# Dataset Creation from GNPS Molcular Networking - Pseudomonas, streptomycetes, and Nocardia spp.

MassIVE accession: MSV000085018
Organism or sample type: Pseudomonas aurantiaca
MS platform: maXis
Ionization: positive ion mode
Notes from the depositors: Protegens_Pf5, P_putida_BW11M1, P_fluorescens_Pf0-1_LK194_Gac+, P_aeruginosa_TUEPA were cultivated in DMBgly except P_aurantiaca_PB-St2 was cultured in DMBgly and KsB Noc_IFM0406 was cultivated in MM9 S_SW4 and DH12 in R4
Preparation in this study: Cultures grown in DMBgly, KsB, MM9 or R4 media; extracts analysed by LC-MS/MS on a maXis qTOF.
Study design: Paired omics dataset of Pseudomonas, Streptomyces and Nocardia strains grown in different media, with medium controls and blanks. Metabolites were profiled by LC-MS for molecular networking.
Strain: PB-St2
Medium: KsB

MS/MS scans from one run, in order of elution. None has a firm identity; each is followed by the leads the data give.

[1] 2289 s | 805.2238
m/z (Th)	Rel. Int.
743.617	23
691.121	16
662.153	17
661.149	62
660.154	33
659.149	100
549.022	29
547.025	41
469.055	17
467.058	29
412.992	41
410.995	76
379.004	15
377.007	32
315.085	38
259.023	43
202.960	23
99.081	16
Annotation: By mass alone: 99.081 C6H11O+.

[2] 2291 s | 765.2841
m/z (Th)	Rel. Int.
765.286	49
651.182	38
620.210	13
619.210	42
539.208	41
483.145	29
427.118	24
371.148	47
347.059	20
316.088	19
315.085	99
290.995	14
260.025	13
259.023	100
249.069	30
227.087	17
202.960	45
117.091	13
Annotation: Unknown.

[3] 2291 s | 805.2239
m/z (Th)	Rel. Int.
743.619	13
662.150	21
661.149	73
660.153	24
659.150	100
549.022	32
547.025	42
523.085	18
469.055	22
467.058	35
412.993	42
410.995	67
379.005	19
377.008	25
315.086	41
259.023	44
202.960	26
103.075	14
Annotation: By mass alone: 103.075 C5H11O2+.

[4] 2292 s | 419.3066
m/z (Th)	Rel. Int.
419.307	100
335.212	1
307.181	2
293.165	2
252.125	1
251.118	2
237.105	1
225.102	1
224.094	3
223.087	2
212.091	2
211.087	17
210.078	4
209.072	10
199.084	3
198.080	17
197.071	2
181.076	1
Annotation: Best ion formula, uncertain: C28H39N2O+. Estimated probability 0.82.
Peak assignments: m/z 419.307 precursor; m/z 335.212 C22H27N2O+ (loss of C6H12); m/z 307.181 C20H23N2O+; m/z 293.165 C19H21N2O+; m/z 251.118 C16H15N2O+; m/z 225.102 C14H13N2O+; m/z 224.094 C14H12N2O+•; m/z 223.087 C14H11N2O+; m/z 211.087 C13H11N2O+; m/z 209.072 C13H9N2O+; m/z 198.080 C12H10N2O+•; m/z 197.071 C12H9N2O+; m/z 181.076 C12H9N2+

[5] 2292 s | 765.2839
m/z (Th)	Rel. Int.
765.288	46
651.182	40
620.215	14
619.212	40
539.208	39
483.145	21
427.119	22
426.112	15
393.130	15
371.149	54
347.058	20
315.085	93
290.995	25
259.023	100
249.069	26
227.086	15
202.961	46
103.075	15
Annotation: By mass alone: 103.075 C5H11O2+.

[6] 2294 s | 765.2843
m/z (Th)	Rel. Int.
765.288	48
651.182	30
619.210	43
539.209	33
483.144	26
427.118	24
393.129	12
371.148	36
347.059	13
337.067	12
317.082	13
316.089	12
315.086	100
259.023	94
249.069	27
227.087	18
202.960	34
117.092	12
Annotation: By mass alone: 117.092 C6H13O2+.

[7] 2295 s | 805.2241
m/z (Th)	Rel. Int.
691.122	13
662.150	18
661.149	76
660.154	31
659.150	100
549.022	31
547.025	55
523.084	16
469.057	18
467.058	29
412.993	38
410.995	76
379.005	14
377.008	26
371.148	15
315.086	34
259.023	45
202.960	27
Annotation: No annotation.

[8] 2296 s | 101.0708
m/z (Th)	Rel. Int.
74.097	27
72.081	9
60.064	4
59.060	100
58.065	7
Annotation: C4H9N2O+; most likely C4H8N2O as [M+H]+. No structure assigned. Estimated probability 0.90.
Peak assignments: m/z 59.060 C2H7N2+ (loss of C2H2O); m/z 58.065 C3H8N+ (loss of HNCO)

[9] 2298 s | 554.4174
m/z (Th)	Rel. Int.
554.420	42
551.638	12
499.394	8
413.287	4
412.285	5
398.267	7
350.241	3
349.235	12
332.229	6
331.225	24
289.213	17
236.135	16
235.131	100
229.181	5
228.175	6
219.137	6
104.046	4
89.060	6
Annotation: Best ion formula, uncertain: C33H57NNaO4+. Another ion of the same compound would help confirm this. Estimated probability 0.79.
Peak assignments: m/z 554.420 precursor; m/z 398.267 C23H37NNaO3+; m/z 349.235 C19H34NaO4+; m/z 331.225 C19H32NaO3+; m/z 235.131 C12H20NaO3+; m/z 229.181 C13H25O3+; m/z 228.175 C16H22N+

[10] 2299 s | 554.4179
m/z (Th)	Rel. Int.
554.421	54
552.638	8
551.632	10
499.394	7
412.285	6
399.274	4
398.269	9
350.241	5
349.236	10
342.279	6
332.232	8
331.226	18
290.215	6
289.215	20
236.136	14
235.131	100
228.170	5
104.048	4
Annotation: Best ion formula, uncertain: C33H57NNaO4+. Another ion of the same compound would help confirm this. Estimated probability 0.79.
Peak assignments: m/z 554.421 precursor; m/z 412.285 C24H39NNaO3+; m/z 398.269 C23H37NNaO3+; m/z 349.236 C19H34NaO4+; m/z 342.279 C21H37NNaO+; m/z 331.226 C19H32NaO3+; m/z 289.215 C17H30NaO2+; m/z 235.131 C12H20NaO3+; m/z 104.048 C5H7NNa+

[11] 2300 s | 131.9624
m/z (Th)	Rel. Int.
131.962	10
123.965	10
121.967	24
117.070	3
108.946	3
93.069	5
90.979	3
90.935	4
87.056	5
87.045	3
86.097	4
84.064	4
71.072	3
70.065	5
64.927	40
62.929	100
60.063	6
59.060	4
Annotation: Likely inorganic or metal-containing ion. Estimated probability 0.80.

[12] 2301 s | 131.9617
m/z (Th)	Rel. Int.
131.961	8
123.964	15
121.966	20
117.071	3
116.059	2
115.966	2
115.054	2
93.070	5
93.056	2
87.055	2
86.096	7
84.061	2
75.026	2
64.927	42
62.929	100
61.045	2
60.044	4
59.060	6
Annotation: Likely inorganic or metal-containing ion. Estimated probability 0.80.

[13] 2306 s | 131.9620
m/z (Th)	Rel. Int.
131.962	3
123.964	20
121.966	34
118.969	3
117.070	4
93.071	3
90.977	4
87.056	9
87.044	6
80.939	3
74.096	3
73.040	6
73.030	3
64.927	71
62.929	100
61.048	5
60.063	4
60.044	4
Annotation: Likely inorganic or metal-containing ion. Estimated probability 0.80.

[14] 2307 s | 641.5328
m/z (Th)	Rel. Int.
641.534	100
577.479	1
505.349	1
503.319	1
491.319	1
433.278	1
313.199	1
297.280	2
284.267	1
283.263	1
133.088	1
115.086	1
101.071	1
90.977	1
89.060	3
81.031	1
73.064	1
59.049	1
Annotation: By mass alone: 115.086 C5H11N2O+, 101.071 C4H9N2O+, 89.060 C4H9O2+, 59.049 C3H7O+.

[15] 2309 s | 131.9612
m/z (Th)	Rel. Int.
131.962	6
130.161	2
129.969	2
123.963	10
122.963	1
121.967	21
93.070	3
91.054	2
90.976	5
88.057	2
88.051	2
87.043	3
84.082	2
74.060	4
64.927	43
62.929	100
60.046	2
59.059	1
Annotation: Likely inorganic or metal-containing ion. Estimated probability 0.80.

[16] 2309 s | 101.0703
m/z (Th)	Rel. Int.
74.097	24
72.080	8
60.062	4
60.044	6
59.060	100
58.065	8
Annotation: C4H9N2O+; most likely C4H8N2O as [M+H]+. No structure assigned. Likely class: Carboxylic acids and derivatives. This scan alone may not settle the call. Estimated probability 0.76.
Possible structures for C4H8N2O [M+H]+ (probability): N-(1-aminoethylidene)acetamide, CC(=O)N=C(C)N, p=0.18; N-(methyliminomethyl)acetamide, CN=CNC(C)=O, p=0.04; other, p=0.78
Peak assignments: m/z 60.044 C2H6NO+ (loss of C2H3N); m/z 59.060 C2H7N2+ (loss of C2H2O); m/z 58.065 C3H8N+ (loss of HNCO)

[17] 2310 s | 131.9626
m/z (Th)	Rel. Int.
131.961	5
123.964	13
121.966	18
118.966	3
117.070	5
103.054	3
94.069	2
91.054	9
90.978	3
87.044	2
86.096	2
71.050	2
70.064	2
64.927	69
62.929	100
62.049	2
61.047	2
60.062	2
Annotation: Likely inorganic or metal-containing ion. Estimated probability 0.80.

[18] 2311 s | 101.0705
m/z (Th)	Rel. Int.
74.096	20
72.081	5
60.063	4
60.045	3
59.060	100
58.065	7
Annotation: C4H9N2O+; most likely C4H8N2O as [M+H]+. No structure assigned. Likely class: Carboxylic acids and derivatives. Estimated probability 0.82.
Possible structures for C4H8N2O [M+H]+ (probability): N-(1-aminoethylidene)acetamide, CC(=O)N=C(C)N, p=0.10; N-(methyliminomethyl)acetamide, CN=CNC(C)=O, p=0.05; other, p=0.85
Peak assignments: m/z 59.060 C2H7N2+ (loss of C2H2O); m/z 58.065 C3H8N+ (loss of HNCO)

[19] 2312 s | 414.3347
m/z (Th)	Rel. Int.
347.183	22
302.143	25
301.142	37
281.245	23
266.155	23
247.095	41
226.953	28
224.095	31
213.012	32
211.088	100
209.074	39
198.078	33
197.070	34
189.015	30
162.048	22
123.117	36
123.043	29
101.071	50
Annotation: By mass alone: 123.117 C9H15+, 101.071 C4H9N2O+.

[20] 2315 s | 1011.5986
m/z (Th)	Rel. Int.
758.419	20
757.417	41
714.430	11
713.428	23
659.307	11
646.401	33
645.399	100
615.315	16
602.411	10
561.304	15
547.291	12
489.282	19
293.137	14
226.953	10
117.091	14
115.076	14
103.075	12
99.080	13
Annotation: By mass alone: 117.091 C6H13O2+, 115.076 C6H11O2+.

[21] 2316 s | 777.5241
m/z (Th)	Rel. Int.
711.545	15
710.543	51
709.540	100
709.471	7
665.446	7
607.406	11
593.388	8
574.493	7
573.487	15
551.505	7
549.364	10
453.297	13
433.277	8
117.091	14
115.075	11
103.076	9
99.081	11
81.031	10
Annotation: By mass alone: 117.091 C6H13O2+, 103.076 C5H11O2+, 99.081 C6H11O+.

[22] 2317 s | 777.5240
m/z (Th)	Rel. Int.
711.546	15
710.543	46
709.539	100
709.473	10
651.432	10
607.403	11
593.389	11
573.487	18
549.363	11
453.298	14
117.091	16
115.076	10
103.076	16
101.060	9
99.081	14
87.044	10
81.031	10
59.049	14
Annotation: By mass alone: 117.091 C6H13O2+, 115.076 C6H11O2+, 103.076 C5H11O2+, 99.081 C6H11O+, 87.044 C4H7O2+, 59.049 C3H7O+.

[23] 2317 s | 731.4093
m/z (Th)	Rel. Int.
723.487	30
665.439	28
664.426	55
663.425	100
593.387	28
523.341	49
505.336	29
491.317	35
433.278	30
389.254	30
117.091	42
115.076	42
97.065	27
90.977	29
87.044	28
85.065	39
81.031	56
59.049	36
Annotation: By mass alone: 117.091 C6H13O2+, 115.076 C6H11O2+, 97.065 C6H9O+, 87.044 C4H7O2+, 85.065 C5H9O+, 59.049 C3H7O+.

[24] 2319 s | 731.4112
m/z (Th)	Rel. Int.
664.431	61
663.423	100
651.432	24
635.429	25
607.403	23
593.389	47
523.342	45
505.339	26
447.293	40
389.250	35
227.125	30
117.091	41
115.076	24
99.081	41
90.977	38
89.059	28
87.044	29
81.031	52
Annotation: By mass alone: 115.076 C6H11O2+, 99.081 C6H11O+, 89.059 C4H9O2+, 87.044 C4H7O2+.

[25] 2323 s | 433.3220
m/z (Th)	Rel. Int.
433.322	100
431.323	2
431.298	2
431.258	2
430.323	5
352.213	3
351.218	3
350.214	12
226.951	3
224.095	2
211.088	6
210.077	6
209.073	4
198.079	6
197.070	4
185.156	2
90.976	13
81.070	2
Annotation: By mass alone: 81.070 C6H9+.
